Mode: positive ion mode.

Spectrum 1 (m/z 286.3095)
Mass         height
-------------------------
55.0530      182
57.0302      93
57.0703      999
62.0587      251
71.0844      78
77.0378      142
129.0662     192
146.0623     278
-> Ion C18H40NO+, likely [M+H]+ of C18H39NO; structure open. This scan alone may not settle the call. It comes off at 2.3 min.
Peak formulas, by exact mass: 71.0844 = C5H11+; 62.0587 = C2H8NO+; 57.0703 = C4H9+; 55.0530 = C4H7+

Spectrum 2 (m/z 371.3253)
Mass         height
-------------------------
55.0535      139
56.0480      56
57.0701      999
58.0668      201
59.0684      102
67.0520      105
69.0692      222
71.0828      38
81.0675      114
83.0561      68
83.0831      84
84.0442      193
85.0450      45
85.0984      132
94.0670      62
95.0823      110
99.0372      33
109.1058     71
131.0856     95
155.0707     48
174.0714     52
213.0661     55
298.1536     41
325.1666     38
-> Tentative composition C21H43N2O3+. This scan alone may not settle the call. It comes off at 2.3 min.
Peak formulas, by exact mass: 155.0707 = C8H11O3+; 131.0856 = C10H11+; 84.0442 = C4H6NO+; 69.0692 = C5H9+; 57.0701 = C4H9+; 56.0480 = C3H6N+; 55.0535 = C4H7+

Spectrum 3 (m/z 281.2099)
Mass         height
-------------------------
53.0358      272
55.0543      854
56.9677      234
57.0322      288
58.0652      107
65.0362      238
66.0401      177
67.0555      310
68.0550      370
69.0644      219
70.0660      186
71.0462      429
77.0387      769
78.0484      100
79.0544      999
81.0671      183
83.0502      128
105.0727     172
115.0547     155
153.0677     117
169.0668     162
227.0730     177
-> Low-mass fragments fit 83.0502 C5H7O+, 79.0544 C6H7+, 77.0387 C6H5+, 70.0660 C4H8N+, 67.0555 C5H7+, 58.0652 C3H8N+, 57.0322 C3H5O+, 55.0543 C4H7+. Often a marker: 70.0660 (proline immonium); isomers are possible. No confident formula. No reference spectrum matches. It comes off at 2.3 min.

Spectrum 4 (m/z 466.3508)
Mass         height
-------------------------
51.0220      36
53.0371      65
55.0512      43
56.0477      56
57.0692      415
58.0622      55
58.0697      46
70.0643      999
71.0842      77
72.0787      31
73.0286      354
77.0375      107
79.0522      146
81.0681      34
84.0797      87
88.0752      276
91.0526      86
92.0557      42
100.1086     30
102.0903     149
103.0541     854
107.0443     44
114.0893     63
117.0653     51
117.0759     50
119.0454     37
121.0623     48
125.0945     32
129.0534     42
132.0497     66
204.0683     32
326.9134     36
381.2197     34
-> Low-mass fragments fit 103.0541 C8H7+, 88.0752 C4H10NO+, 84.0797 C5H10N+, 73.0286 C3H5O2+, 71.0842 C5H11+, 70.0643 C4H8N+, 57.0692 C4H9+, 56.0477 C3H6N+. Often a marker: 70.0643 (proline immonium); isomers are possible. No confident formula. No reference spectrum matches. It comes off at 2.3 min.

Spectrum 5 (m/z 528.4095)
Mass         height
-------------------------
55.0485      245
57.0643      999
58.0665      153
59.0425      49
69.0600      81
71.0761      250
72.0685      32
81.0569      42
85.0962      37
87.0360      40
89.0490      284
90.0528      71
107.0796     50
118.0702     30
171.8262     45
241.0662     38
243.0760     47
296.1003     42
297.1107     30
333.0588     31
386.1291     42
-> Tentative composition C26H58NO9+. This scan alone may not settle the call. Much of the strong signal is not assigned to this ion. It comes off at 2.4 min.

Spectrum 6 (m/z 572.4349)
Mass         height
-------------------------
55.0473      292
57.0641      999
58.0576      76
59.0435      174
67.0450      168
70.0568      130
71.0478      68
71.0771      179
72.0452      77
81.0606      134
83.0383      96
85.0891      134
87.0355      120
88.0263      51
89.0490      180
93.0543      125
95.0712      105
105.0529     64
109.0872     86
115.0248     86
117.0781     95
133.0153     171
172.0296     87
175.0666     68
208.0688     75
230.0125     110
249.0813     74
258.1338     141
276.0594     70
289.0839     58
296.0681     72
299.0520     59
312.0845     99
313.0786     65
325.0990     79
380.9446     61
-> Ion formula C28H62NO10+; adduct and structure open. This scan alone may not settle the call. Much of the strong signal is not assigned to this ion. It comes off at 2.4 min.

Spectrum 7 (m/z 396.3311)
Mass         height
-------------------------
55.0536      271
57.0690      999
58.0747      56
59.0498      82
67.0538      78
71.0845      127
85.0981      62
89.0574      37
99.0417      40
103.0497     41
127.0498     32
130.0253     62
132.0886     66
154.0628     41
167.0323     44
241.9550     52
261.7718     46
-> Tentative composition C20H46NO6+. It comes off at 2.4 min.
Peak formulas, by exact mass: 71.0845 = C5H11+; 67.0538 = C5H7+; 59.0498 = C3H7O+; 57.0690 = C4H9+; 55.0536 = C4H7+
Candidates for C20H42O6 [M+NH4]+, with the chance of each: 2-[2-[2-[2-(2-decoxyethoxy)ethoxy]ethoxy]ethoxy]ethanol, CCCCCCCCCCOCCOCCOCCOCCOCCO, p=0.16; CCCCC(CC)CCCOCCOCCOCCOCCOCCO, p=0.06; CCCCCCC(C)CCOCCOCCOCCOCCOCCO, p=0.04; not listed, p=0.74

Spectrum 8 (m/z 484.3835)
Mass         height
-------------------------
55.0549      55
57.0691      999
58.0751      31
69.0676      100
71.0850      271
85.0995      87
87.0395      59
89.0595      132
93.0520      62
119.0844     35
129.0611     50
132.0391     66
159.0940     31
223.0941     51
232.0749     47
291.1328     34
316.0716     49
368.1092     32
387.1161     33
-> Ion C24H54NO8+, likely [M+NH4]+ of C24H50O8; structure open. Likely class: Organooxygen compounds. It comes off at 2.4 min.
Peak formulas, by exact mass: 89.0595 = C4H9O2+; 85.0995 = C6H13+; 71.0850 = C5H11+; 57.0691 = C4H9+; 55.0549 = C4H7+
Candidates for C24H50O8 [M+NH4]+, with the chance of each: CCCCCCCCCCOCCOCCOCCOCCOCCOCCOCCO, p=0.50; CC(C)CCCCCCCOCCOCCOCCOCCOCCOCCOCCO, p=0.05; CCCCCCCCOCCOCCOCCOCCOCCOCCOCCOCC, p=0.04; not listed, p=0.41

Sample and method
Organism: Antarctic bacteria
Mass spectrometer: Agilent QTOF
Preparation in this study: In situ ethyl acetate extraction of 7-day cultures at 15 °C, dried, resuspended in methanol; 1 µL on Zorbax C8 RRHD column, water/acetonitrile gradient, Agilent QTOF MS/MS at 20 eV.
Medium: CGA
Treatment: sodium nitroprusside (SNP)
Study: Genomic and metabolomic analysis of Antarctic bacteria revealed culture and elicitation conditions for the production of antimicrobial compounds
